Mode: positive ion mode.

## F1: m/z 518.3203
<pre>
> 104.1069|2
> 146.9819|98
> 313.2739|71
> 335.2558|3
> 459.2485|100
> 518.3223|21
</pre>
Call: A weak lead: LPC 16:0, C24H50NO7P, [M+Na]+. Confidence 0.64. Elutes at 435 s.
Peaks: 518.3223 C24H50NNaO7P+ (precursor) | 459.2485 C21H41NaO7P+ (C3H9N lost) | 313.2739 C19H37O3+ | 146.9819 C2H5NaO4P+

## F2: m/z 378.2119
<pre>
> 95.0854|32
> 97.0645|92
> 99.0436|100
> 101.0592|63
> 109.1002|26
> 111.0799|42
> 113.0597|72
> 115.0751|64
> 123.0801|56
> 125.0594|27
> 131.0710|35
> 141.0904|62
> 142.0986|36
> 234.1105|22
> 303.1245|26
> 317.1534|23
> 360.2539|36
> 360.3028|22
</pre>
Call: Formula candidates: C17H32NO8+ (score 0.61, explains 72%). If right, neutral C17H28O8, [M+NH4]+. Under C17H32NO8+: main product ions: 141.0904 C8H13O2+, 131.0710 C6H11O3+, 125.0594 C7H9O2+, 123.0801 C8H11O+, 115.0751 C6H11O2+, 113.0597 C6H9O2+, 111.0799 C7H11O+, 109.1002 C8H13+, 101.0592 C5H9O2+, 99.0436 C5H7O2+, 97.0645 C6H9O+, 95.0854 C7H11+. Elutes at 448 s.

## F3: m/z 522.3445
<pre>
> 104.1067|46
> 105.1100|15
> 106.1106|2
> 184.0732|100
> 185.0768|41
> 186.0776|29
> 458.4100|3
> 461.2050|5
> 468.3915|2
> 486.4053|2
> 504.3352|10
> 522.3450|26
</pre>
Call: Ion formula probably C26H51NO7P+. What was isolated is the M+2 isotope of that ion. Confidence 0.53. Elutes at 420 s.

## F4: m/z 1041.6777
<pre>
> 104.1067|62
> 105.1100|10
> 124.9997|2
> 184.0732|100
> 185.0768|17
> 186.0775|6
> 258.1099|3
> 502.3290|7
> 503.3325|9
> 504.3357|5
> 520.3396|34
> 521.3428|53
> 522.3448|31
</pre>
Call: Ion formula probably C52H101N2O14P2+. What was isolated is the M+2 isotope of that ion. Confidence 0.78. Elutes at 415 s.

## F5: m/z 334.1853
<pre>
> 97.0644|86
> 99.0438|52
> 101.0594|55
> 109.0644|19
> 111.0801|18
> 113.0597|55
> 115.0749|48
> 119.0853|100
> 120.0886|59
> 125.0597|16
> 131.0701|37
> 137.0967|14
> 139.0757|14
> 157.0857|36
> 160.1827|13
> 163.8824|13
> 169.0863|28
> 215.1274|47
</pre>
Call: Likely formula C15H24O7 ([M+NH4]+, ion C15H28NO7+). This scan alone may not settle the call. Confidence 0.75. Elutes at 421 s.
Peaks: 215.1274 C11H19O4+ | 169.0863 C9H13O3+ | 157.0857 C8H13O3+ | 139.0757 C8H11O2+ | 137.0967 C9H13O+ | 131.0701 C6H11O3+ | 125.0597 C7H9O2+ | 119.0853 C9H11+ | 115.0749 C6H11O2+ | 113.0597 C6H9O2+ | 111.0801 C7H11O+ | 109.0644 C7H9O+ | 101.0594 C5H9O2+ | 99.0438 C5H7O2+ | 97.0644 C6H9O+

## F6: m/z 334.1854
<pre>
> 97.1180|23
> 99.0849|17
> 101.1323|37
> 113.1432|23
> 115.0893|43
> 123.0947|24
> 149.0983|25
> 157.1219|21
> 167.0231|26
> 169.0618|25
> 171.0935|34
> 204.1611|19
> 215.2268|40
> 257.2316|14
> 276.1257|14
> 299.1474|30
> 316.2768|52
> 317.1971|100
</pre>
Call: Ion formula probably C15H28NO7+. This scan alone may not settle the call. Elutes at 452 s.

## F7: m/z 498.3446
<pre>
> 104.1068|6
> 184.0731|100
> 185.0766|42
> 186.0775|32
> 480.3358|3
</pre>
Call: Ion formula probably C24H51NO7P+. Likely class: Glycerophospholipids. What was isolated is the M+2 isotope of that ion. Confidence 0.89. Elutes at 437 s.

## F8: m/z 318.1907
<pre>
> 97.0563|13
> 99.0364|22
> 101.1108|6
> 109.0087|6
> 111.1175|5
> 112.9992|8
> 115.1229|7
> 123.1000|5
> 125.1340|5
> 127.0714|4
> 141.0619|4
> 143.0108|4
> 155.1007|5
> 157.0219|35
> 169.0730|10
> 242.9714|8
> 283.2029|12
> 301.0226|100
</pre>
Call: Composition C15H28NO6+; not identified further. This scan alone may not settle the call. Some main peaks are unassigned, so the spectrum may be mixed. Elutes at 425 s.

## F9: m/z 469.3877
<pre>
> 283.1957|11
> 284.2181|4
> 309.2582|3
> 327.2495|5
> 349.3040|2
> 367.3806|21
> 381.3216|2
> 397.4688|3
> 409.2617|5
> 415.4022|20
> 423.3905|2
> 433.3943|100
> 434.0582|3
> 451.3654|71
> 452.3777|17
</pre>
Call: Ion formula probably C28H53O5+. This scan alone may not settle the call. Some main peaks are unassigned, so the spectrum may be mixed. Elutes at 428 s.

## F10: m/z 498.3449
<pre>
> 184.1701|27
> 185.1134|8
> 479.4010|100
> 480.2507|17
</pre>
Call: Composition C24H51NO7P+; not identified further. What was isolated is the M+2 isotope of that ion. Elutes at 451 s.

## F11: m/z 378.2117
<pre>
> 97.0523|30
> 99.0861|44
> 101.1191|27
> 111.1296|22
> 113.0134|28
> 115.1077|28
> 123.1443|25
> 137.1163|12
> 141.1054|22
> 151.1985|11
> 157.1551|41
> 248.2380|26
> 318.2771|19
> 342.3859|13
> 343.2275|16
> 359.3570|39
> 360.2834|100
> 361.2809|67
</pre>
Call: Ion formula probably C17H32NO8+. This scan alone may not settle the call. Some main peaks are unassigned, so the spectrum may be mixed. Elutes at 426 s.

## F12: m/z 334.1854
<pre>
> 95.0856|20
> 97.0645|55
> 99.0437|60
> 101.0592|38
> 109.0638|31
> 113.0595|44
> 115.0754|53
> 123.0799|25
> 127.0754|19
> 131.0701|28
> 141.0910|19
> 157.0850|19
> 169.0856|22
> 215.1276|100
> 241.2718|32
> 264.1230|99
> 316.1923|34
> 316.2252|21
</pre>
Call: Composition C15H28NO7+; not identified further. This scan alone may not settle the call. Confidence 0.94. Elutes at 441 s.
Peaks: 264.1230 C14H18NO4+ (CH10O3 lost) | 215.1276 C11H19O4+ | 169.0856 C9H13O3+ | 157.0850 C8H13O3+ | 141.0910 C8H13O2+ | 131.0701 C6H11O3+ | 127.0754 C7H11O2+ | 123.0799 C8H11O+ | 115.0754 C6H11O2+ | 113.0595 C6H9O2+ | 109.0638 C7H9O+ | 101.0592 C5H9O2+ | 99.0437 C5H7O2+ | 97.0645 C6H9O+ | 95.0856 C7H11+

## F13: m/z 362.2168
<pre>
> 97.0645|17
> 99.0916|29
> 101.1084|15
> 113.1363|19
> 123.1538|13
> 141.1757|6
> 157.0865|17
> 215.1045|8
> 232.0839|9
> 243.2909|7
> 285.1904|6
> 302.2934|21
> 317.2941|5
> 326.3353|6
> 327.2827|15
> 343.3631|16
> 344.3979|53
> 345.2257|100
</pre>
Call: Composition C17H32NO7+; not identified further. This scan alone may not settle the call. Some main peaks are unassigned, so the spectrum may be mixed. Elutes at 424 s.

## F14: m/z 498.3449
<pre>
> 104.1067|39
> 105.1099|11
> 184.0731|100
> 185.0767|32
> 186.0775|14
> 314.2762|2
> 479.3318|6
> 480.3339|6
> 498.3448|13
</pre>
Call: Composition C24H51NO7P+; not identified further. Likely class: Glycerophospholipids. What was isolated is the M+2 isotope of that ion. Confidence 0.93. Elutes at 450 s.

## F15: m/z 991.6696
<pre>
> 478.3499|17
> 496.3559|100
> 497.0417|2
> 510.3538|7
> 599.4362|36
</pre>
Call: Composition C48H101N2O14P2+; not identified further. This scan alone may not settle the call. Confidence 0.96. Elutes at 454 s.
Peaks: 510.3538 C25H53NO7P+

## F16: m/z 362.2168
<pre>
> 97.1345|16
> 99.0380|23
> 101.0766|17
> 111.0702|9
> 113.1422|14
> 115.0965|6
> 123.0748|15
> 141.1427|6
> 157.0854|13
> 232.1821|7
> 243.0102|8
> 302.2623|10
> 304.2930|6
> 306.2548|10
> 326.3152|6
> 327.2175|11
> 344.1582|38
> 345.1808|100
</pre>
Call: Composition C17H32NO7+; not identified further. This scan alone may not settle the call. Elutes at 436 s.

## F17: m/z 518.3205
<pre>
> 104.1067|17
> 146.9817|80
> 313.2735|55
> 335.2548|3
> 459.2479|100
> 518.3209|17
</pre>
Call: A weak lead: LPC 16:0, C24H50NO7P, [M+Na]+. Confidence 0.64. Elutes at 445 s.
Peaks: 518.3209 C24H50NNaO7P+ (precursor) | 459.2479 C21H41NaO7P+ (C3H9N lost) | 313.2735 C19H37O3+ | 146.9817 C2H5NaO4P+ | 104.1067 C5H14NO+

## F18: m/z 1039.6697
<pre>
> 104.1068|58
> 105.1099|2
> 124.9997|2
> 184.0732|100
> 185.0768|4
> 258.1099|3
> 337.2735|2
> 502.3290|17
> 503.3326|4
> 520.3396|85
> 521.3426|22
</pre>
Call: Ion formula probably C52H101N2O14P2+. Likely class: Glycerophospholipids. Confidence 0.84. Elutes at 412 s.
Peaks: 184.0732 C5H15NO4P+ | 104.1068 C5H14NO+

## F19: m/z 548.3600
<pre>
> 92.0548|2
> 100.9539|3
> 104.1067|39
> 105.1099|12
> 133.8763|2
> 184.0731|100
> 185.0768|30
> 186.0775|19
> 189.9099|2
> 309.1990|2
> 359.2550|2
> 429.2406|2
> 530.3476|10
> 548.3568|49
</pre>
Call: A weak lead: LPC 20:3, C28H52NO7P, [M+H]+. What was isolated is the M+2 isotope of that ion. Confidence 0.53. Elutes at 439 s.

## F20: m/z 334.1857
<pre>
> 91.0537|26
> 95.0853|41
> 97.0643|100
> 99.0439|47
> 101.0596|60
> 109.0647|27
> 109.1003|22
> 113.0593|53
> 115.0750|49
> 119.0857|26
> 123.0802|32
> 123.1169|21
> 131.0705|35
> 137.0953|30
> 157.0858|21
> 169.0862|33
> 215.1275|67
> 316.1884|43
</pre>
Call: Likely formula C15H24O7 ([M+NH4]+, ion C15H28NO7+). This scan alone may not settle the call. Confidence 0.72. Elutes at 432 s.
Peaks: 215.1275 C11H19O4+ | 169.0862 C9H13O3+ | 157.0858 C8H13O3+ | 137.0953 C9H13O+ | 131.0705 C6H11O3+ | 123.1169 C9H15+ | 123.0802 C8H11O+ | 119.0857 C9H11+ | 115.0750 C6H11O2+ | 113.0593 C6H9O2+ | 109.1003 C8H13+ | 109.0647 C7H9O+ | 101.0596 C5H9O2+ | 99.0439 C5H7O2+ | 97.0643 C6H9O+ | 95.0853 C7H11+ | 91.0537 C7H7+

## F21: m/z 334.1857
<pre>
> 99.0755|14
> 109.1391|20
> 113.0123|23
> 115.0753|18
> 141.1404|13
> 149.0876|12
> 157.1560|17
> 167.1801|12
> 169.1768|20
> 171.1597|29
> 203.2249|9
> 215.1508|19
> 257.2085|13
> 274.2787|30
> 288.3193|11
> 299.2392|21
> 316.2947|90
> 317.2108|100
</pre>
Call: Composition C15H28NO7+; not identified further. This scan alone may not settle the call. Some main peaks are unassigned, so the spectrum may be mixed. Elutes at 432 s.

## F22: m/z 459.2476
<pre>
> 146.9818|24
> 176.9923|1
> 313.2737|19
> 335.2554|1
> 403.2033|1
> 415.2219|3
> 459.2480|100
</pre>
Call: [M+Na]+ of C21H41O7P; a weak lead is C=COP(=O)(O)OCC(O)COC(=O)CCCCCCCCCCCCCCC or something close to it. Likely class: Glycerophospholipids. Confidence 0.51. Elutes at 451 s.
Peaks: 459.2480 C21H41NaO7P+ (precursor) | 313.2737 C19H37O3+ | 146.9818 C2H5NaO4P+
Possible structures for C21H41O7P [M+Na]+ (probability): 0.25 C=COP(=O)(O)OCC(O)COC(=O)CCCCCCCCCCCCCCC | 0.10 CCCCCCCCCCCCCCCC(=O)OCC(O)COP1(=O)OCCO1 (in silico) | 0.65 none of these

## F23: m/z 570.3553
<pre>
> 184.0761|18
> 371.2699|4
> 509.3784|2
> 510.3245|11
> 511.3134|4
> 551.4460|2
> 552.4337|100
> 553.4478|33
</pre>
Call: Composition C30H53NO7P+; not identified further. This scan alone may not settle the call. Some main peaks are unassigned, so the spectrum may be mixed. Elutes at 441 s.

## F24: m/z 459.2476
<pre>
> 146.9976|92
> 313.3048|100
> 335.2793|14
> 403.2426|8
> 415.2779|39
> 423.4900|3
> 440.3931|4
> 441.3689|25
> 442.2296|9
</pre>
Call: Ion formula probably C21H41NaO7P+. This scan alone may not settle the call. Elutes at 452 s.

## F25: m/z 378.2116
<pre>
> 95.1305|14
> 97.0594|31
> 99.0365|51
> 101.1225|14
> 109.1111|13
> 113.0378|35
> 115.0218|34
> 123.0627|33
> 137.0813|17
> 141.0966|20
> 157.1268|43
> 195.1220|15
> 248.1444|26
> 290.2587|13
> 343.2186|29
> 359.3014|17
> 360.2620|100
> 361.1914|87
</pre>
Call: Fragments with one fitting formula: 113.0378 C9H5+. Elutes at 438 s.

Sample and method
Acquired on: LTQ Velos ETD
Study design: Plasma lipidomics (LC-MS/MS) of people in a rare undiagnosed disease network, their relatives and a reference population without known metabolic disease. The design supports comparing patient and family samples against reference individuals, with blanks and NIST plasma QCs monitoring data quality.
Run type: pooled QC
Method: LC-MS/MS lipidomics positive mode
Project: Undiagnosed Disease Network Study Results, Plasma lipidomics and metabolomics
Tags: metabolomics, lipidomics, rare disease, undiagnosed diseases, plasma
